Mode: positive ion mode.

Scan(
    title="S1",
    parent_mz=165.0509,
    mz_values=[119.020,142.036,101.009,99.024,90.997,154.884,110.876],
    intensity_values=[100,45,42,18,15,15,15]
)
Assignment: Probably not a sample metabolite as such: magnesium adduct ion, MgC6H9N2O2+. Observed at 625 s. CE 35.

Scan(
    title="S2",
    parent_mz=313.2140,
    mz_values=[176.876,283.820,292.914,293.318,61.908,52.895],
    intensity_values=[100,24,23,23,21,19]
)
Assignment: Composition C16H34KO3+; not identified further. This ion alone may not settle the call. Some main peaks are unassigned, so the spectrum may be mixed. Observed at 624 s. CE 35.

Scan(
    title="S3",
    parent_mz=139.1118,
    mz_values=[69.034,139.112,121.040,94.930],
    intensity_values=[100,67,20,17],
    annotation=["C4H5O+ (loss of C5H10)","precursor","",""]
)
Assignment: C9H15O+; most likely C9H14O as [M+H]+. No structure assigned. Observed at 624 s. CE 35.
Candidates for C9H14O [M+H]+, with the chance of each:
  Isophorone, CC1=CC(=O)CC(C)(C)C1: 0.28
  2-pentylfuran, CCCCCc1ccco1: 0.09
  none of these: 0.63

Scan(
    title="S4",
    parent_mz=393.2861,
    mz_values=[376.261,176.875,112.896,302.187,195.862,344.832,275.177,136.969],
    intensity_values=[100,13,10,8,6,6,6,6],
    annotation=["C21H34N3O3+ (loss of NH3)","","","","","","C16H23N2O2+",""]
)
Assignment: [M+NH4]+ of C21H33N3O3; best candidate, uncertain: CC(C)(C)C(=O)Nc1cc(NC(=O)C(C)(C)C)cc(NC(=O)C(C)(C)C)c1. This scan alone may not settle the call. Observed at 624 s. CE 35.
Candidates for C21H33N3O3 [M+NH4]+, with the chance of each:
  CC(C)(C)C(=O)Nc1cc(NC(=O)C(C)(C)C)cc(NC(=O)C(C)(C)C)c1: 0.55
  none of these: 0.45

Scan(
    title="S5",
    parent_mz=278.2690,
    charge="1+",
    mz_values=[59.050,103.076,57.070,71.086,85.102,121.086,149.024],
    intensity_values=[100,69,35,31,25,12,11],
    annotation=["C3H7O+","C5H11O2+","C4H9+","C5H11+","C6H13+","C5H13O3+",""]
)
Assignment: Tentatively 1-[2-(2-methoxyethoxy)ethoxy]decane, CCCCCCCCCCOCCOCCOC or a related isomer (C15H32O3, [M+NH4]+). Observed at 626 s. CE 35.
Candidates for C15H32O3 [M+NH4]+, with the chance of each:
  1-[2-(2-methoxyethoxy)ethoxy]decane, CCCCCCCCCCOCCOCCOC: 0.52
  2-(1-decoxypropan-2-yloxy)ethanol, CCCCCCCCCCOCC(C)OCCO: 0.04
  none of these: 0.44

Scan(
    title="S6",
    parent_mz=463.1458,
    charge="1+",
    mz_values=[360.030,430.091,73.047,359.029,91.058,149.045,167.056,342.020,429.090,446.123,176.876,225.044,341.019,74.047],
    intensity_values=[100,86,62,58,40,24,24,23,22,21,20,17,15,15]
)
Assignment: Reads as siloxane background ion. Observed at 626 s. CE 35.

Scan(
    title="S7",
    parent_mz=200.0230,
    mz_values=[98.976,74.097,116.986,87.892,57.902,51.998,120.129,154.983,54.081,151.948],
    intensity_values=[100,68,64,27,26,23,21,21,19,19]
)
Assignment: Reads as inorganic or metal-containing ion. This scan alone may not settle the call. Observed at 625 s. CE 35.

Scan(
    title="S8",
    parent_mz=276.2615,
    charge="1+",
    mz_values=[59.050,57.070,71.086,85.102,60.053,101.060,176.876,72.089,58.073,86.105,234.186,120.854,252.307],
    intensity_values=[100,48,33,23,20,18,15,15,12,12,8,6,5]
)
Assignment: C16H35O3+; most likely C16H34O3 as [M+H]+. No structure assigned. What was isolated is the M+1 isotope of that ion. Observed at 626 s. CE 35.

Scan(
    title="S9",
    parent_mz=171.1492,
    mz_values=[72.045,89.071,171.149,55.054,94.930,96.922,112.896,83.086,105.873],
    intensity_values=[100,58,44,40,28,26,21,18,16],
    annotation=["C3H6NO+ (loss of C6H13N)","C3H9N2O+ (loss of C6H10)","precursor","C4H7+","","","","C6H11+ (loss of C3H8N2O)",""]
)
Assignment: [M+H]+ of C9H18N2O; best candidate, uncertain: 3-Cyclohexyl-1,1-dimethylurea, CN(C)C(=O)NC1CCCCC1. Observed at 627 s. CE 35.
Candidates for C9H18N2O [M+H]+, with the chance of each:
  3-Cyclohexyl-1,1-dimethylurea, CN(C)C(=O)NC1CCCCC1: 0.60
  N,N,4,4,6-pentamethyl-5,6-dihydro-1,3-oxazin-2-amine, CC1CC(C)(C)N=C(N(C)C)O1: 0.05
  none of these: 0.35

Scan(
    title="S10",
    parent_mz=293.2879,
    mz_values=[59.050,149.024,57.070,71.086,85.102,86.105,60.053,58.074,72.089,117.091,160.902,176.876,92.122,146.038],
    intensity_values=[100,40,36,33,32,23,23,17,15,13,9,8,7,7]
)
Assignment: C16H38NO3+; most likely C16H34O3 as [M+NH4]+. No structure assigned. What was isolated is the M+1 isotope of that ion. Observed at 624 s. CE 35.

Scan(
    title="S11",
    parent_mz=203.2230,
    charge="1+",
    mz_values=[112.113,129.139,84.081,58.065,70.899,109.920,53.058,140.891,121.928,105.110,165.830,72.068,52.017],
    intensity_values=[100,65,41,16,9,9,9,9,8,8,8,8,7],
    annotation=["","C7H17N2+ (loss of C3H10N2)","C5H10N+","C3H8N+","","","","","","","","",""]
)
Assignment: Composition C10H27N4+; not identified further. This scan alone may not settle the call. Observed at 624 s. CE 35.

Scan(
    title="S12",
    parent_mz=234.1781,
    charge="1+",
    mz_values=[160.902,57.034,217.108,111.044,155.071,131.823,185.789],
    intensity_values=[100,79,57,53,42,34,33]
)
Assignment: Composition C12H25O4+; not identified further. What was isolated is the M+1 isotope of that ion. Observed at 627 s. CE 35.

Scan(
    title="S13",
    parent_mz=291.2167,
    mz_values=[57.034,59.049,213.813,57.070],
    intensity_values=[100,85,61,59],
    annotation=["C3H5O+","C3H7O+","","C4H9+"]
)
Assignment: Ion formula probably C15H31O5+. Observed at 624 s. CE 35.

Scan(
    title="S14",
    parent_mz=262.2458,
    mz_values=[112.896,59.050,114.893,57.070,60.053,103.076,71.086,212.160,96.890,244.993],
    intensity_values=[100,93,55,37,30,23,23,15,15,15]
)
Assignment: Composition C15H33O3+; not identified further. What was isolated is the M+1 isotope of that ion. Observed at 628 s. CE 35.

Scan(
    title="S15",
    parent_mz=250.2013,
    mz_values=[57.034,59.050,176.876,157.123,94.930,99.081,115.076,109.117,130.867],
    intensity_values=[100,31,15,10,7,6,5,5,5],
    annotation=["C3H5O+","C3H7O+","","C9H17O2+ (loss of C3H11NO2)","","C6H11O+","C6H11O2+","",""]
)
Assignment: Ion formula probably C12H28NO4+. Observed at 626 s. CE 35.
Candidates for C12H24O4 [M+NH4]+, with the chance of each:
  C=CCOCC(C)OCC(C)OCC(C)O: 0.31
  2-[2-(2-prop-2-enoxypropoxy)propoxy]propan-1-ol, C=CCOC(C)COC(C)COC(C)CO: 0.05
  none of these: 0.64

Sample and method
Organism: Vibrio cholerae
Instrument: Thermo Fusion Orbitrap
Material: bacterial cells
Strain: N16961 background
Method: hilic pos
Run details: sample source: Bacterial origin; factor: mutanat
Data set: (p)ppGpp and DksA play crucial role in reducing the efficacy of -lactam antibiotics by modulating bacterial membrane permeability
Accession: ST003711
